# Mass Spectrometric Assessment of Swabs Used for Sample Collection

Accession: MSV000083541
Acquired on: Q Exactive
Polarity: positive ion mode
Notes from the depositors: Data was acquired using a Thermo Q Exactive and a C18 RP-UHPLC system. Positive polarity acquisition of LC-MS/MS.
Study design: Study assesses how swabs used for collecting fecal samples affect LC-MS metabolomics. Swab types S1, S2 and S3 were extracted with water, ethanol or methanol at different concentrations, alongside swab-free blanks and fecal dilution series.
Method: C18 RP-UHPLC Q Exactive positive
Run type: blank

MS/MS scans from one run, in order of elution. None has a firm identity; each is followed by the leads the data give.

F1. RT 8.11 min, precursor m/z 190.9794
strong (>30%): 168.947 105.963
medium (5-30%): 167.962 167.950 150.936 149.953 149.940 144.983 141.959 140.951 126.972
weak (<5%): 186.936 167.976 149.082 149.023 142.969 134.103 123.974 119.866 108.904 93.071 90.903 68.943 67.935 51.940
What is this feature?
Reads as inorganic or metal-containing ion.

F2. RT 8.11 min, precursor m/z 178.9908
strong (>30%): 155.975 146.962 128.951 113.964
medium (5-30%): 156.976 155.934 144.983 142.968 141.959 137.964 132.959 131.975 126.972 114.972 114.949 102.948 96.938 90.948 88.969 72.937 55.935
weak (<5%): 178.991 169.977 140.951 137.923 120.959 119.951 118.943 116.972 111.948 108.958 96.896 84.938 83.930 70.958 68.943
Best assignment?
Reads as inorganic or metal-containing ion.

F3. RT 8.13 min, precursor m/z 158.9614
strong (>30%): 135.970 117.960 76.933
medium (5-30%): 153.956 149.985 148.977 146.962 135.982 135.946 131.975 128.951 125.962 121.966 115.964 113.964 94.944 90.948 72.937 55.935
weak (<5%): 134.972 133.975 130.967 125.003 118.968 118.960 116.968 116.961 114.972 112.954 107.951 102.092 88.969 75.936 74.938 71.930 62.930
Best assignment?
Reads as inorganic or metal-containing ion.

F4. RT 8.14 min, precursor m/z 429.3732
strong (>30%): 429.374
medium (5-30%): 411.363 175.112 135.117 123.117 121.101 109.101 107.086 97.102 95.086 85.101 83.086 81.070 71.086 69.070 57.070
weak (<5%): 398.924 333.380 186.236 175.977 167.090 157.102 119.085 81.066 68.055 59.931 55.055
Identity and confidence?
Composition C29H49O2+; not identified further. A better scan would help confirm this.
Fragment ions: 55.055 = C4H7+; 57.070 = C4H9+; 69.070 = C5H9+; 71.086 = C5H11+; 81.070 = C6H9+; 83.086 = C6H11+; 85.101 = C6H13+; 95.086 = C7H11+; 97.102 = C7H13+; 107.086 = C8H11+; 109.101 = C8H13+; 119.085 = C9H11+; 121.101 = C9H13+; 123.117 = C9H15+; 135.117 = C10H15+; 157.102 = C12H13+; 175.112 = C12H15O+; 411.363 = C29H47O+ (H2O lost); 429.374 = precursor
Chance of each structure for C29H48O2 [M+H]+: CCC(CCC(C)C1CCC2C3C(C=O)=C4CC(O)CCC4(C)C3CCC12C)C(C)C 0.06; Stigmastane-3,6-dione, CCC(CCC(C)C1CCC2C3CC(=O)C4CC(=O)CCC4(C)C3CCC12C)C(C)C 0.06; CCC(CCC(C)C1CCC2C3C(=O)C=C4CC(O)CCC4(C)C3CCC12C)C(C)C 0.03; not listed 0.85

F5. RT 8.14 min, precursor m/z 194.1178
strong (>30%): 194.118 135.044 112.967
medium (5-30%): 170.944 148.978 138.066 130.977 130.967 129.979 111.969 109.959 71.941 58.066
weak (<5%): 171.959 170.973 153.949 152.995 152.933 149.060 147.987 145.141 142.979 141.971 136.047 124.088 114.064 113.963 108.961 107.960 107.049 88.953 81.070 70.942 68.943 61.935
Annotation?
Tentatively (4-carboxyphenyl)methyl-trimethylazanium, C[N+](C)(C)Cc1ccc(C(=O)O)cc1 (C11H16NO2, [M]+).

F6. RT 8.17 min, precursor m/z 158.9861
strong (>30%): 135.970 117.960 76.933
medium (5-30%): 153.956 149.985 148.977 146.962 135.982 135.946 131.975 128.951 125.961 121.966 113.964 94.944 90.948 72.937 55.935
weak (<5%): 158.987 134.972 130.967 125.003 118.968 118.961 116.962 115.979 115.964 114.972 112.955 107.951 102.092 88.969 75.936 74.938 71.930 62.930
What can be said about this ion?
Reads as inorganic or metal-containing ion.

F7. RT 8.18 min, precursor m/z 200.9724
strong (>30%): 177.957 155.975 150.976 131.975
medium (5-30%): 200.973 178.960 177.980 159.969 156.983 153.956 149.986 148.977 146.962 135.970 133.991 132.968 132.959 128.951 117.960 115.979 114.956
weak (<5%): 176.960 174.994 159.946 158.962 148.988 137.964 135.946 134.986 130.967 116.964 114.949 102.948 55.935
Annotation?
Reads as inorganic or metal-containing ion.

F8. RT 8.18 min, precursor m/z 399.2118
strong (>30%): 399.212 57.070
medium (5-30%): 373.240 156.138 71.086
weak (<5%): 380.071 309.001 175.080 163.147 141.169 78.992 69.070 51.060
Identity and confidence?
Ranked ion formulas (unconfirmed): C19H31N2O7+ (45% of fragment height).

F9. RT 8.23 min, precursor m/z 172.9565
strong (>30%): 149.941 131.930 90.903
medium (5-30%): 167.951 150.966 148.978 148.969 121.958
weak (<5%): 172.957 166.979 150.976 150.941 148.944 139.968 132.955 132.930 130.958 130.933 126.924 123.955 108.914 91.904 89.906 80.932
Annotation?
Reads as inorganic or metal-containing ion.

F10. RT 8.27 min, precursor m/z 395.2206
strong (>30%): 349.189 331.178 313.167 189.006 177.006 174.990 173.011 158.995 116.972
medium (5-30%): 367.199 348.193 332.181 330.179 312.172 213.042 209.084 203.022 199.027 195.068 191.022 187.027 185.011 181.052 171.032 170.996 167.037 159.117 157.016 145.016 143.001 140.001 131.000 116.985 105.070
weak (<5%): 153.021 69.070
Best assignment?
No annotation.

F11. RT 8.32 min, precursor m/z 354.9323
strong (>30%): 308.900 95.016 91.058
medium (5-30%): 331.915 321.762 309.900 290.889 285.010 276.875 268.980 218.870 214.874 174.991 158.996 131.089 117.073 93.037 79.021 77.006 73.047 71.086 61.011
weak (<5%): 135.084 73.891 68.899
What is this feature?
Reads as inorganic or metal-containing ion. A better scan would help confirm this.

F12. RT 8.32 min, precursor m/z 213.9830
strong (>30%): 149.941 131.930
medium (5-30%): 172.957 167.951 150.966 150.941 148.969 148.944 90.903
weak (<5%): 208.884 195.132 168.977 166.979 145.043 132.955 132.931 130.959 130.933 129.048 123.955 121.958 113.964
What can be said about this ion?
Reads as inorganic or metal-containing ion.

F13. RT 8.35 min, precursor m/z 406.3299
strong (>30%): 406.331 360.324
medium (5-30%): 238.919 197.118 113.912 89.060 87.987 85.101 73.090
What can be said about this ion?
Ion C23H45NNaO3+, likely [M+Na]+ of C23H45NO3; structure open. This ion alone may not settle the call.
Fragment ions: 85.101 = C6H13+; 197.118 = C11H17O3+; 360.324 = C22H43NNaO+ (CH2O2 lost); 406.331 = precursor

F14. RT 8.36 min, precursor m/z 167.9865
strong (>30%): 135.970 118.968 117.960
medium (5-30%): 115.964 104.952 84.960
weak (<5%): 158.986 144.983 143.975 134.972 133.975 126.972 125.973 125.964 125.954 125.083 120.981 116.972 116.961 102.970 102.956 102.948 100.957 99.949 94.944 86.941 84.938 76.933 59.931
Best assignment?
Reads as inorganic or metal-containing ion.

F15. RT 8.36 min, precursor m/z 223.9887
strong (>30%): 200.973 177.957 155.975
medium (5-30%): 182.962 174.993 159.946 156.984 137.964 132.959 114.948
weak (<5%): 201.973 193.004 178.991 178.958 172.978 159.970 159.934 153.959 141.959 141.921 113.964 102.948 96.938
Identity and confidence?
Reads as inorganic or metal-containing ion.
